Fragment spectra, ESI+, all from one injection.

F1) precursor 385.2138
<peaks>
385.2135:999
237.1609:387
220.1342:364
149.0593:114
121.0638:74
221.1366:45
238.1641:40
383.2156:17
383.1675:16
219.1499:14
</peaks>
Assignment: Ion formula probably C22H29N2O4+. A better scan would help confirm this. Confidence 0.85. Retention 3.6 min.
Peak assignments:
- m/z 121.0638 C8H9O+
- m/z 149.0593 C9H9O2+
- m/z 220.1342 C13H18NO2+
- m/z 385.2135 precursor

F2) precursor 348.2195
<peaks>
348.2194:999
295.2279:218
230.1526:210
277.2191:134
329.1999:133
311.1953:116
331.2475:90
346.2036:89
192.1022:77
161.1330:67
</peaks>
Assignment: Low-mass fragments fit 161.1330 C12H17+. Formula: undetermined. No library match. Retention 3.6 min.

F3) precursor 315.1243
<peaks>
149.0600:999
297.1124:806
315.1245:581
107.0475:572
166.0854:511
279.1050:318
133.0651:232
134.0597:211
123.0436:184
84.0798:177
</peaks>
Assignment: Neutral losses: H2O to 297.1124. Formula: undetermined. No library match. Retention 3.6 min.

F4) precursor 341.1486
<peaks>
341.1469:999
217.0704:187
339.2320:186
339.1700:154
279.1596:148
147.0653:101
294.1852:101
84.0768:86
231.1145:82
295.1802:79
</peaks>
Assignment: Ion formula probably C17H22N2NaO4+. This ion alone may not settle the call. Retention 3.7 min.

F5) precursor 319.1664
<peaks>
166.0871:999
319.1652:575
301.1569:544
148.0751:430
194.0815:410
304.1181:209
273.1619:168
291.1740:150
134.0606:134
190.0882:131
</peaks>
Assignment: C17H23N2O4+; most likely C17H22N2O4 as [M+H]+. No structure assigned. A better scan would help confirm this. Confidence 0.77. Retention 3.7 min.
Peak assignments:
- m/z 134.0606 C8H8NO+
- m/z 148.0751 C9H10NO+
- m/z 166.0871 C9H12NO2+
- m/z 194.0815 C10H12NO3+
- m/z 319.1652 precursor
Possible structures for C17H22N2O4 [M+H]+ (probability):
- 0.17 CCc1c(Cc2[nH]c(C(=O)O)c(C)c2CC)[nH]c(C(=O)O)c1C
- 0.83 none of these

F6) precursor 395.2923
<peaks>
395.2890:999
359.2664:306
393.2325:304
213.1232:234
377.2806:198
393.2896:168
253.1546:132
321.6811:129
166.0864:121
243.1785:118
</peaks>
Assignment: Neutral losses: H2O to 377.2806. Formula: undetermined. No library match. Retention 3.7 min.

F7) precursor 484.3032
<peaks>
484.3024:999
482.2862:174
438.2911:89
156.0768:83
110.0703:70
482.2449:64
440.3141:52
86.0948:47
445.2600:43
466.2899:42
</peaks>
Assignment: Neutral losses: H2O to 466.2899. Formula: undetermined. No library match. Retention 3.7 min.

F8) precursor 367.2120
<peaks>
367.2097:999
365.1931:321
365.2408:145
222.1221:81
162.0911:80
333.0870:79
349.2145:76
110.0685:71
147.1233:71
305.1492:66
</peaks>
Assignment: Ion formula probably C20H31O6+. A better scan would help confirm this. Retention 3.7 min.

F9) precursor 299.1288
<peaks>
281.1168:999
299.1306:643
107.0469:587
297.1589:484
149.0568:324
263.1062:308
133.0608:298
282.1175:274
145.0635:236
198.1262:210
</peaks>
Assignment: Neutral losses: H2O to 281.1168, 2 H2O to 263.1062. Formula: undetermined. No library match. Retention 3.7 min.

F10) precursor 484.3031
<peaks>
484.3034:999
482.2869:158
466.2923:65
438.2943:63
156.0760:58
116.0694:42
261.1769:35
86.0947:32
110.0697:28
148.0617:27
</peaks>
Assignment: Neutral losses: H2O to 466.2923. Low-mass fragments fit 156.0760 C6H10N3O2+, 148.0617 C6H6N5+. Formula: undetermined. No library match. Retention 3.7 min.

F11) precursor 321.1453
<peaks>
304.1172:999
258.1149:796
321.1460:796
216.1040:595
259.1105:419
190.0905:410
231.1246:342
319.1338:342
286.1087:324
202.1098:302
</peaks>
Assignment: Composition C16H21N2O5+; not identified further. Retention 3.7 min.

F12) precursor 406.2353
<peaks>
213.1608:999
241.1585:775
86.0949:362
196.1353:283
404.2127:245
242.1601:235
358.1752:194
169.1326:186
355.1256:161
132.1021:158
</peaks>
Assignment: C21H32N3O5+; most likely C21H31N3O5 as [M+H]+. No structure assigned. Retention 3.7 min.

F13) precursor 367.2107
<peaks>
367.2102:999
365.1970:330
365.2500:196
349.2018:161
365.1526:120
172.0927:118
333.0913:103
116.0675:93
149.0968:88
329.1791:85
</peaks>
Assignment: Ion formula probably C20H31O6+. A better scan would help confirm this. Retention 3.7 min.

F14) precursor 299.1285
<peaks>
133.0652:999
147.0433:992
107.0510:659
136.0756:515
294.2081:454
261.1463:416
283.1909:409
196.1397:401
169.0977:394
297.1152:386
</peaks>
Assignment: [M+H]+ of C18H18O4; best candidate, uncertain: Enterolactone, O=C1OCC(Cc2cccc(O)c2)C1Cc1cccc(O)c1. Much of the strong signal is not assigned to this ion. Retention 3.7 min.

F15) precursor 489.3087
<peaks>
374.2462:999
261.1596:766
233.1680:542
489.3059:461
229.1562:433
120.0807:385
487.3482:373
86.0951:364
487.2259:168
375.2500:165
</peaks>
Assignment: C26H41N4O5+; most likely C26H40N4O5 as [M+H]+. No structure assigned. Class: Polypeptides. Confidence 0.75. Retention 3.7 min.
Peak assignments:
- m/z 120.0807 C8H10N+
- m/z 229.1562 C14H19N3+•
- m/z 261.1596 C15H21N2O2+
- m/z 489.3059 precursor

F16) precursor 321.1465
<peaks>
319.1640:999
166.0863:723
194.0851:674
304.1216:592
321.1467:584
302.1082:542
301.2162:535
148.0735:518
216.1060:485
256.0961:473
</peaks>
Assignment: Formula: undetermined. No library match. Retention 3.7 min.

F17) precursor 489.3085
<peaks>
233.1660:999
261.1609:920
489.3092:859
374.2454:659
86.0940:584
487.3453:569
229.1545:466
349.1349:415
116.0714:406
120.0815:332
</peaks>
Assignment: Composition C26H41N4O5+; not identified further. Retention 3.7 min.

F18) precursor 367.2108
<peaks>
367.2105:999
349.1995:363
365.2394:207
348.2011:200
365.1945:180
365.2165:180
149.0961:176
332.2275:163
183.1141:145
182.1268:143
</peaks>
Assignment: Neutral losses: H2O to 349.1995. Low-mass fragments fit 149.0961 C10H13O+. Formula: undetermined. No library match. Retention 3.7 min.

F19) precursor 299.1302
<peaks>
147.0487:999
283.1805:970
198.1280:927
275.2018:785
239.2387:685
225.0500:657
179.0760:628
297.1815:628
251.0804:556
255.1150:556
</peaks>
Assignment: Ion formula probably C18H19O4+. A better scan would help confirm this. Much of the strong signal is not assigned to this ion. Retention 3.8 min.

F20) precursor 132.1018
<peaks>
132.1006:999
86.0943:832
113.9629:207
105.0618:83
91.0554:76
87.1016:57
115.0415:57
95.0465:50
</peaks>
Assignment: Composition C6H14NO2+; not identified further. A better scan would help confirm this. Retention 3.8 min.

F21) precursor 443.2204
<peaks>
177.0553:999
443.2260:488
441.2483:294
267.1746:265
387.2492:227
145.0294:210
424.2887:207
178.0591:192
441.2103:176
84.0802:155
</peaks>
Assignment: Ion formula probably C24H31N2O6+. A better scan would help confirm this. Retention 3.8 min.

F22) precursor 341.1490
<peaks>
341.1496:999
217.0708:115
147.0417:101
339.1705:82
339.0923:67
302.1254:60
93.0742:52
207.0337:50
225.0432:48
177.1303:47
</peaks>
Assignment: Formula: undetermined. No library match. Retention 3.8 min.

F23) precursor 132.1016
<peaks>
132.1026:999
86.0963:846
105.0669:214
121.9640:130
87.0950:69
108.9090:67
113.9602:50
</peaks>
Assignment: C6H14NO2+; most likely C6H13NO2 as [M+H]+. No structure assigned. Class: Carboxylic acids and derivatives. A better scan would help confirm this. Confidence 0.85. Retention 3.8 min.
Peak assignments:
- m/z 86.0963 C5H12N+ loss of CH2O2
- m/z 132.1026 precursor
Possible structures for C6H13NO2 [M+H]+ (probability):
- 0.27 Leucine, CC(C)CC(N)C(=O)O
- 0.73 none of these

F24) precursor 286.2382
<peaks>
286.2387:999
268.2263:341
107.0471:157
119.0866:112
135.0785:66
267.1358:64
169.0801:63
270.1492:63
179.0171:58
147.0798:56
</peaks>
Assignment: Ion formula probably C16H32NO3+. Retention 3.8 min.

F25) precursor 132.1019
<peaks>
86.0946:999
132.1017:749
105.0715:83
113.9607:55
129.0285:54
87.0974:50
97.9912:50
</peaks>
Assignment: Composition C6H14NO2+; not identified further. A better scan would help confirm this. Retention 3.8 min.

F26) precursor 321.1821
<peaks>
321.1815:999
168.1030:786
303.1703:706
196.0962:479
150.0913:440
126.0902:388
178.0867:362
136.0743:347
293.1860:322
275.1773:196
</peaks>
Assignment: C17H25N2O4+; most likely C17H24N2O4 as [M+H]+. No structure assigned. A better scan would help confirm this. Confidence 0.78. Retention 3.8 min.
Peak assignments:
- m/z 150.0913 C9H12NO+
- m/z 178.0867 C10H12NO2+
- m/z 196.0962 C10H14NO3+
- m/z 293.1860 C16H25N2O3+ loss of CO
- m/z 303.1703 C17H23N2O3+ loss of H2O
- m/z 321.1815 precursor

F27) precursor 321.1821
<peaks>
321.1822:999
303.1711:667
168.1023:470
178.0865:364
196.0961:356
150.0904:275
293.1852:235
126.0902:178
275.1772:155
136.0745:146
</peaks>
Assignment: C17H25N2O4+; most likely C17H24N2O4 as [M+H]+. No structure assigned. A better scan would help confirm this. Confidence 0.73. Retention 3.9 min.
Peak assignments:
- m/z 150.0904 C9H12NO+
- m/z 168.1023 C9H14NO2+
- m/z 178.0865 C10H12NO2+
- m/z 196.0961 C10H14NO3+
- m/z 293.1852 C16H25N2O3+ loss of CO
- m/z 303.1711 C17H23N2O3+ loss of H2O
- m/z 321.1822 precursor

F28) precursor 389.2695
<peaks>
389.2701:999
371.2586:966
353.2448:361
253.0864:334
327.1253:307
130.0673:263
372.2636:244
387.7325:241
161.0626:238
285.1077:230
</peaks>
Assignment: Composition C24H37O4+; not identified further. Retention 3.9 min.

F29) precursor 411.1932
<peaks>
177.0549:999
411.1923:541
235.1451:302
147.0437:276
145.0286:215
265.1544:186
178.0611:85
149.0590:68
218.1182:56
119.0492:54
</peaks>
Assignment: [M+H]+ of C23H26N2O5, probably COc1cc(C=CC(=O)NCCCCNC(=O)C=Cc2ccc(O)cc2)ccc1O. Class: Cinnamic acids and derivatives. Confidence 0.70. Retention 3.9 min.
Peak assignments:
- m/z 119.0492 C8H7O+ (piece *C=Cc1ccc(O)cc1)
- m/z 145.0286 C9H5O2+
- m/z 147.0437 C9H7O2+ coumaroyl acylium
- m/z 149.0590 C9H9O2+
- m/z 177.0549 C10H9O3+ feruloyl acylium
- m/z 218.1182 C13H16NO2+ (piece *CCCCNC(=O)C=Cc1ccc(O)cc1)
- m/z 235.1451 C13H19N2O2+ (piece *NCCCCNC(=O)C=Cc1ccc(O)cc1)
- m/z 265.1544 C14H21N2O3+
- m/z 411.1923 precursor
Possible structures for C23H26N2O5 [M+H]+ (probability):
- 0.70 COc1cc(C=CC(=O)NCCCCNC(=O)C=Cc2ccc(O)cc2)ccc1O
- 0.04 Coumaroyl feruloylputrescine, COc1cc(C=CC(=O)N(CCCCN)C(=O)C=Cc2ccc(O)cc2)ccc1O
- 0.26 none of these

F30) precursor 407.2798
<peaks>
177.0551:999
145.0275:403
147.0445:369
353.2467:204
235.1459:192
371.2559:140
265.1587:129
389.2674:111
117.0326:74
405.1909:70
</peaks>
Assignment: C24H39O5+; most likely C24H38O5 as [M+H]+. No structure assigned. Class: Cinnamic acids and derivatives. Confidence 0.90. Retention 3.9 min.
Peak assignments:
- m/z 117.0326 C8H5O+
- m/z 145.0275 C9H5O2+
- m/z 147.0445 C9H7O2+
- m/z 177.0551 C10H9O3+
- m/z 353.2467 C24H33O2+ loss of 3 H2O
- m/z 389.2674 C24H37O4+ loss of H2O

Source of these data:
Organism or sample type: Mus musculus
Mass spectrometer: maXis
Preparation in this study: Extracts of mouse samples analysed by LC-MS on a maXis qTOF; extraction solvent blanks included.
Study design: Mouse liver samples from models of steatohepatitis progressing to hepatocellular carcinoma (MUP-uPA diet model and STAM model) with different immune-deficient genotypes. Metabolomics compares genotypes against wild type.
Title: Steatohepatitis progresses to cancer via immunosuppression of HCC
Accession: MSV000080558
